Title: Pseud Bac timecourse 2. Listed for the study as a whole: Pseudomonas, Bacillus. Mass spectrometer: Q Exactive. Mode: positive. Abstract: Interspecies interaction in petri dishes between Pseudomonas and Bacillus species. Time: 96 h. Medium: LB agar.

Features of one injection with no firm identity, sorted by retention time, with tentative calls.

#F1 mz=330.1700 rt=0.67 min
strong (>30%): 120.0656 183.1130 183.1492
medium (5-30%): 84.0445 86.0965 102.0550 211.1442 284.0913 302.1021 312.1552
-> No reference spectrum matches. Formula: undetermined. Small ions: 120.0656 C4H10NO3+, 102.0550 C4H8NO2+, 86.0965 C5H12N+, 84.0445 C4H6NO+.

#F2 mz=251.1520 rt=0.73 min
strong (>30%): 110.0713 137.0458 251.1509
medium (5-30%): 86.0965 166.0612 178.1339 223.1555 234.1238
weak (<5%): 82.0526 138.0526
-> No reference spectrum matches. Formula: undetermined. Small ions: 137.0458 C5H5N4O+, 110.0713 C5H8N3+, 86.0965 C5H12N+.

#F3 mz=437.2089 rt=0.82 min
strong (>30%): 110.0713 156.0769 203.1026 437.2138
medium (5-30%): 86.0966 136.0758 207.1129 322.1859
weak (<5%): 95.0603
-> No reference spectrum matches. Formula: undetermined. Small ions: 156.0769 C6H10N3O2+, 136.0758 C8H10NO+, 110.0713 C5H8N3+, 86.0966 C5H12N+.

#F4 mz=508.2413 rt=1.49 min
strong (>30%): 508.2380 [C23H34N5O8+ (precursor)]
medium (5-30%): 120.0807 [C8H10N+] 141.1021 [C7H13N2O+] 169.0970 [C8H13N2O2+] 207.1125 [C11H15N2O2+] 266.1109 298.1010 379.1954 395.1548 [C17H23N4O7+ (C6H11NO lost)] 402.1803 [C21H26N2O6+•]
-> C23H34N5O8+; most likely C23H33N5O8 as [M+H]+. No structure assigned. A better scan would help confirm this.
Possible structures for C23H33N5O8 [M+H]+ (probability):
CC(N)C(=O)N1CCCC1C(=O)NC(CO)C(=O)NC(Cc1ccccc1)C(=O)NC(CO)C(=O)O (in silico) 16%
something else 84%

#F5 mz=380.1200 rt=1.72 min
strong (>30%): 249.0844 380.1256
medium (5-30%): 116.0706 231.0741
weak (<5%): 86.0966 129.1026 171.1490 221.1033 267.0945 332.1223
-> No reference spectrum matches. Formula: undetermined. Small ions: 116.0706 C5H10NO2+, 86.0966 C5H12N+.

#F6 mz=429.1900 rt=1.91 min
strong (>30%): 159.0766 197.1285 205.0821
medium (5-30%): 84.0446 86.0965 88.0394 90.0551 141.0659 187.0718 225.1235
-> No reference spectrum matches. Tentative formulas, best first: C16H33N2O9S+ (score 0.09, explains 97%). Small ions: 159.0766 C6H11N2O3+, 141.0659 C6H9N2O2+, 90.0551 C3H8NO2+, 88.0394 C3H6NO2+, 86.0965 C5H12N+, 84.0446 C4H6NO+.

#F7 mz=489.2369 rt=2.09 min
strong (>30%): 245.1125 [C10H17N2O5+]
medium (5-30%): 86.0965 [C5H12N+] 120.0808 [C8H10N+] 217.1338 [C13H17N2O+] 229.1186 [C10H17N2O4+]
weak (<5%): 217.0818 243.1340 245.0779 [C9H13N2O6+] 358.1608 [C15H24N3O7+ (C6H13NS lost)] 489.2329 [C21H37N4O7S+ (precursor)]
-> Ion formula probably C21H37N4O7S+. A better scan would help confirm this.

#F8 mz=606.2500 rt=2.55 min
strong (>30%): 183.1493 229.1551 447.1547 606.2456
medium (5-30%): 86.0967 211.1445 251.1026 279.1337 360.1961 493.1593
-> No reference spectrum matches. Formula: undetermined. Small ions: 86.0967 C5H12N+.

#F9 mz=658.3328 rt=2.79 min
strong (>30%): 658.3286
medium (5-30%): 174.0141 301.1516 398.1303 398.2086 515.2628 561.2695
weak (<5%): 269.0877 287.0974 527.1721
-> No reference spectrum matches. Formula: undetermined.

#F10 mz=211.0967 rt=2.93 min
strong (>30%): 105.0337 [C7H5O+ benzoyl] 149.0600 [C9H9O2+ (C2H6O2 lost)]
medium (5-30%): 80.9481 86.0968
-> Likely 2-(2-Hydroxyethoxy)ethyl benzoate, O=C(OCCOCCO)c1ccccc1 (C11H14O4, [M+H]+). Class: Benzene and substituted derivatives.
Possible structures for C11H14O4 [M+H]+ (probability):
2-(2-Hydroxyethoxy)ethyl benzoate, O=C(OCCOCCO)c1ccccc1 81%
something else 19%

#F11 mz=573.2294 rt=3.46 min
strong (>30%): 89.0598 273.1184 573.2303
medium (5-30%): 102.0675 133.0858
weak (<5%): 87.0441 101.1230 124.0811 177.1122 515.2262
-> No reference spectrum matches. Tentative formulas, best first: C28H38NaO11+ (score 0.34, explains 73%). Small ions: 133.0858 C6H13O3+, 89.0598 C4H9O2+, 87.0441 C4H7O2+.

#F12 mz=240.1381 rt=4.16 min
strong (>30%): 105.0699 [C8H9+ (C8H9NO lost)] 122.0964 [C8H12N+ (C8H6O lost)]
medium (5-30%): 91.0543 [C7H7+ benzyl/tropylium] 180.0887 194.1051 240.1379 [C16H18NO+ (precursor)]
-> Likely 2-phenyl-N-(2-phenylethyl)acetamide, O=C(Cc1ccccc1)NCCc1ccccc1 (C16H17NO, [M+H]+).
Possible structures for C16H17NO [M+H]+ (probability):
2-phenyl-N-(2-phenylethyl)acetamide, O=C(Cc1ccccc1)NCCc1ccccc1 72%
something else 28%

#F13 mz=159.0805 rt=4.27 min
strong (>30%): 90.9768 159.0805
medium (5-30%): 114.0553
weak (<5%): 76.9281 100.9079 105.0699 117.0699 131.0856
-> Ion formula probably C11H11O+. May be an in-source fragment.

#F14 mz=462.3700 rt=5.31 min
strong (>30%): 209.1286 [C11H17N2O2+] 226.1553 [C11H20N3O2+] 462.3718 [C27H48N3O3+ (precursor)]
medium (5-30%): 125.0709 [C6H9N2O+]
weak (<5%): 84.0809 87.0440 181.1331
-> Ion formula probably C27H48N3O3+.

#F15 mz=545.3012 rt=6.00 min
strong (>30%): 247.0865 [C16H11N2O+] 291.0760 [C17H11N2O3+] 527.2922 [C33H39N2O4+ (H2O lost)] 545.3017 [C33H41N2O5+ (precursor)]
medium (5-30%): 275.0814 [C17H11N2O2+]
weak (<5%): 262.0754 291.1064 315.1164 339.3447 499.2952
-> Ion formula probably C33H41N2O5+.

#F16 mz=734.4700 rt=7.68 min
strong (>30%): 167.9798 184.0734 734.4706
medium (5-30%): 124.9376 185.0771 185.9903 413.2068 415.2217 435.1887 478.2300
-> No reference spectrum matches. Tentative formulas, best first: C34H70N3NaO10P+ (score 0.13, explains 90%).
